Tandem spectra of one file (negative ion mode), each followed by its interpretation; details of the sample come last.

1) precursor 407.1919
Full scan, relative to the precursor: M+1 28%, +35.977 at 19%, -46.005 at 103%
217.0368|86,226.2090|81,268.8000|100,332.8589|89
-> Ion formula probably C18H31O10-. This scan alone may not settle the call. Some main peaks are unassigned, so the spectrum may be mixed. Elutes at 1799 s. Collision energy 30.

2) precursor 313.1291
59.0137|100 (C2H3O2-),219.9028|20,283.7536|21
-> Ion formula probably C15H21O7-. The spectrum may be mixed. Elutes at 1799 s. Collision energy 30.

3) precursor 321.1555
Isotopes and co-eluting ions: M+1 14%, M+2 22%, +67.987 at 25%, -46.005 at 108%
59.0139|100 (C2H3O2-),81.0659|29,113.0612|39 (C6H9O2-),126.0685|32
-> Ion formula probably C14H25O8-. Elutes at 1800 s. Collision energy 30.

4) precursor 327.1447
59.0138|100 (C2H3O2-),84.0207|56,87.0091|61 (C3H3O3-),129.8390|61,166.8298|53
-> Ion formula probably C16H23O7-. This scan alone may not settle the call. The spectrum may be mixed. Elutes at 1800 s. Collision energy 30.

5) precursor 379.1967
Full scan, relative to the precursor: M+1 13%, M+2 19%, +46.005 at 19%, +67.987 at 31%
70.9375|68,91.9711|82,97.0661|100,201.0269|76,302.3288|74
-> Ion formula probably C17H31O9-. This scan alone may not settle the call. Some main peaks are unassigned, so the spectrum may be mixed. Elutes at 1800 s. Collision energy 30.

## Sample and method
Organism: Caenorhabditis elegans
Instrument: Thermo Orbitrap ID-X Tribrid
Study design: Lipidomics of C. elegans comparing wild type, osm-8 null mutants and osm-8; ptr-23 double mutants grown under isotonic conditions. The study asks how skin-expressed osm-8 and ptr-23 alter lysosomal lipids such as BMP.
Material: whole worms (day 1 adults)
Method: negative mode lipidomics, C18
Genotype: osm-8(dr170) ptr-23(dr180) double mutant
Time: day 1 adult
Medium: NGM plates with OP50, 51 mM NaCl
Project: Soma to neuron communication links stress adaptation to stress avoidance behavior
